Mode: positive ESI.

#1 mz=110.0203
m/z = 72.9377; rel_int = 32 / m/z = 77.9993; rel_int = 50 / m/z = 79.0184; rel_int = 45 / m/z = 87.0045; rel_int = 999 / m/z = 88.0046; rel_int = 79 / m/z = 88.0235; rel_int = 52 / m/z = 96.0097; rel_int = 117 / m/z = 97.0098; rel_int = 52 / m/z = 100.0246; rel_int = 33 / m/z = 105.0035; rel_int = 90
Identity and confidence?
Likely magnesium adduct ion: MgC2H4N3O+. Confidence 0.91. Retention time: 170 s.

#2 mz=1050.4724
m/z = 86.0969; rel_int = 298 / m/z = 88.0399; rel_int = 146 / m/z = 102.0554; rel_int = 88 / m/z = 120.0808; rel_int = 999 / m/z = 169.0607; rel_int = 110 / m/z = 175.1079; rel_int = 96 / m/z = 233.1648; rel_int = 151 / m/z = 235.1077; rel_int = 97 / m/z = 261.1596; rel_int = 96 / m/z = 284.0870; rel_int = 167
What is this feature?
Ion formula probably C45H68N11O18+. Confidence 0.60. Retention time: 172 s.
Peak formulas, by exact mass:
- 86.0969 = C5H12N+
- 88.0399 = C3H6NO2+
- 102.0554 = C4H8NO2+
- 120.0808 = C8H10N+
- 169.0607 = C7H9N2O3+
- 175.1079 = C7H15N2O3+
- 233.1648 = C14H21N2O+
- 235.1077 = C12H15N2O3+
- 261.1596 = C15H21N2O2+
- 284.0870 = C11H14N3O6+

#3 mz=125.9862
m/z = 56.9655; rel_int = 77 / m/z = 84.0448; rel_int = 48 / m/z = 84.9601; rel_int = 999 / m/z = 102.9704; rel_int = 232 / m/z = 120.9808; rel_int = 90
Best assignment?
Likely calcium adduct ion: CaC3H4NO2+. Confidence 0.65. Retention time: 157 s.

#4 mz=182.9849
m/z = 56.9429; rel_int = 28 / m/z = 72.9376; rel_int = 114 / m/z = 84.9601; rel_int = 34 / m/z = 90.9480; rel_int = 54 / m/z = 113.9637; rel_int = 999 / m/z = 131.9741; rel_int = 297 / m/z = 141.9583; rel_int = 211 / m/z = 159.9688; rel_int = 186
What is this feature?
Likely inorganic or metal-containing ion. Confidence 0.80. Retention time: 157 s.

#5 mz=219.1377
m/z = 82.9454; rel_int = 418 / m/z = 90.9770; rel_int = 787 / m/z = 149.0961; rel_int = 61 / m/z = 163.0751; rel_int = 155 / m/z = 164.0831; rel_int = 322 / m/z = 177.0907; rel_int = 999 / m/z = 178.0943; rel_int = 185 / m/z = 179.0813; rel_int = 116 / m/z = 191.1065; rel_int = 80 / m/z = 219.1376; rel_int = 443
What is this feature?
The ion is C14H19O2+. Possibly formed in the source. Retention time: 176 s.

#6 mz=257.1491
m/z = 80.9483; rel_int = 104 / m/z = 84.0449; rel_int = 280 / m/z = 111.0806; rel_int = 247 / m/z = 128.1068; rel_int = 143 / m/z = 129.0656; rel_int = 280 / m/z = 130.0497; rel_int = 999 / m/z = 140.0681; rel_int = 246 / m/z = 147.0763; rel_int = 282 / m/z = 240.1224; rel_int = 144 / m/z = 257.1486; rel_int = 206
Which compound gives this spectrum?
C12H21N2O4+; most likely C12H20N2O4 as [M+H]+. No structure assigned. Likely class: Carboxylic acids and derivatives. Confidence 0.71. Retention time: 156 s.
Peak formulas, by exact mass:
- 84.0449 = C4H6NO+ (C8H15NO3 lost)
- 111.0806 = C7H11O+ (C5H10N2O3 lost)
- 128.1068 = C7H14NO+ (C5H7NO3 lost)
- 129.0656 = C5H9N2O2+ (C7H12O2 lost)
- 130.0497 = C5H8NO3+ (C7H13NO lost)
- 147.0763 = C5H11N2O3+ (C7H10O lost)
- 240.1224 = C12H18NO4+ (NH3 lost)
- 257.1486 = precursor
Ranked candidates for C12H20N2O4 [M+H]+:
- N(2)-[(2E)-3-methylhex-2-enoyl]-glutamine, CCCC(C)=CC(=O)NC(CCC(N)=O)C(=O)O (0.17)
- 5-amino-2-(hept-2-enoylamino)-5-oxopentanoic acid, CCCCC=CC(=O)NC(CCC(N)=O)C(=O)O (in silico) (0.06)
- something else (0.77)

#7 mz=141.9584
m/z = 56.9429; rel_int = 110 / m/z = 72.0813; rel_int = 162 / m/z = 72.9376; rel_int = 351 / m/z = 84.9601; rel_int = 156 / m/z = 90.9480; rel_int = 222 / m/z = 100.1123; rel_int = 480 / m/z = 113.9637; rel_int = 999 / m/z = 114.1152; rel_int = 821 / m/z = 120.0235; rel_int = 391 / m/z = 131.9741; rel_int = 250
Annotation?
Likely inorganic or metal-containing ion. Confidence 0.80. Retention time: 158 s.

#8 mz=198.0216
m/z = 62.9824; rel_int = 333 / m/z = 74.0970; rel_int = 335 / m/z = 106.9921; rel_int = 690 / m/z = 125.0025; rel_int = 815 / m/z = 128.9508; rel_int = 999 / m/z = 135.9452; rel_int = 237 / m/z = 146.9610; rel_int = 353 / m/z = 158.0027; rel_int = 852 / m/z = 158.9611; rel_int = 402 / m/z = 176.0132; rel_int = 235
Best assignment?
No annotation. Retention time: 167 s.

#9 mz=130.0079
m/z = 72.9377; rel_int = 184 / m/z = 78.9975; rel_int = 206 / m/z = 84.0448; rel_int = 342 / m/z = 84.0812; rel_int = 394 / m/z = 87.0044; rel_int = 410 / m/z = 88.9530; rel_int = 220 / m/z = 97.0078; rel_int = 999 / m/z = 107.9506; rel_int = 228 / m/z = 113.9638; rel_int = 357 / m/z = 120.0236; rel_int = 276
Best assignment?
No annotation. Retention time: 159 s.

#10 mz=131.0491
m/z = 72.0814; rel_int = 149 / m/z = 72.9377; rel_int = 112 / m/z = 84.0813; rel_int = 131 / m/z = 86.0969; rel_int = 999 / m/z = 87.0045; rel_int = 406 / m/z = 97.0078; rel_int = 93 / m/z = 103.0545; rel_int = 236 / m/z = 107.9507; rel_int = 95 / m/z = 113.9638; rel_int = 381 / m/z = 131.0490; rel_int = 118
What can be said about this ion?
Neutral losses: CO to 103.0545. Fragments with one fitting formula: 103.0545 C8H7+. Retention time: 176 s.

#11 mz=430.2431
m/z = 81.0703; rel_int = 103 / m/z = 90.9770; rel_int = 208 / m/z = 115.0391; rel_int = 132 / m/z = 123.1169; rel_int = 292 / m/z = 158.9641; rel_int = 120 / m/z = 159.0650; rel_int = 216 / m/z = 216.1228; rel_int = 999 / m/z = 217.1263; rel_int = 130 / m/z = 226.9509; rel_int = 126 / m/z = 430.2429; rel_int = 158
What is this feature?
Likely COC(=O)CCC(=O)OCCN1C(C)(C)CC(OC(=O)CCC(=O)OC)CC1(C)C (C21H35NO8, [M+H]+). Confidence 0.75. Retention time: 174 s.
Peak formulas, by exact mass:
- 81.0703 = C6H9+
- 115.0391 = C5H7O3+ (*C(=O)CCC(=O)OC)
- 123.1169 = C9H15+
- 159.0650 = C7H11O4+ (*CCOC(=O)CCC(=O)OC)
- 216.1228 = C10H18NO4+
- 430.2429 = precursor
Ranked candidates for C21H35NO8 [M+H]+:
- COC(=O)CCC(=O)OCCN1C(C)(C)CC(OC(=O)CCC(=O)OC)CC1(C)C (0.75)
- something else (0.25)

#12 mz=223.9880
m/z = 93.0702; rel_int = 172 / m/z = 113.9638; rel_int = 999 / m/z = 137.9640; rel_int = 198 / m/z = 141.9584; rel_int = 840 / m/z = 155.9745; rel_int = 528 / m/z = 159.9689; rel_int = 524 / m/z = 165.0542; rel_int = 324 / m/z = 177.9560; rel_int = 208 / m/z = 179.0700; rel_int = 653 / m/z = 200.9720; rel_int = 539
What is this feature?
Likely inorganic or metal-containing ion. Confidence 0.80. Retention time: 153 s.

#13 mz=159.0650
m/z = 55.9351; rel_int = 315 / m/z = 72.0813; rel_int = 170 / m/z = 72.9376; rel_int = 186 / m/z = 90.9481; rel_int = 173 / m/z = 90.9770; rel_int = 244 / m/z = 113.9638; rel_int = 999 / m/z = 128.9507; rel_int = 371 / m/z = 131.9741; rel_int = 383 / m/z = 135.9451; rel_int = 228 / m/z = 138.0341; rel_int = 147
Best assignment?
Ion formula probably C7H11O4+. Possibly formed in the source. Much of the strong signal is not assigned to this ion. Retention time: 171 s.

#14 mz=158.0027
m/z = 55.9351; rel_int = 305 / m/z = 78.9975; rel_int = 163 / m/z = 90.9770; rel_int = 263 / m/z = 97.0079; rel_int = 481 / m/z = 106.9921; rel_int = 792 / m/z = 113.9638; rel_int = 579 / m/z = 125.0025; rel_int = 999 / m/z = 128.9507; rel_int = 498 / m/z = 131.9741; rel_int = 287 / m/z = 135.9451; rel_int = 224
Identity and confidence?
Unassigned. Retention time: 166 s.

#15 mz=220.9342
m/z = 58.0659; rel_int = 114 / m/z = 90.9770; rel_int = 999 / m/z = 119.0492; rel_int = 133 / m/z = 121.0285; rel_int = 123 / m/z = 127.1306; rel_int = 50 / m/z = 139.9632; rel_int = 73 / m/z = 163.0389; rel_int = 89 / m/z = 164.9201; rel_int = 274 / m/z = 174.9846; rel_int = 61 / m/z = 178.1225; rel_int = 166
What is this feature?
Likely inorganic or metal-containing ion. Confidence 0.80. Retention time: 169 s.

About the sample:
Organism or sample type: Homo sapiens
Instrument: Q Exactive
Material: blood plasma
Data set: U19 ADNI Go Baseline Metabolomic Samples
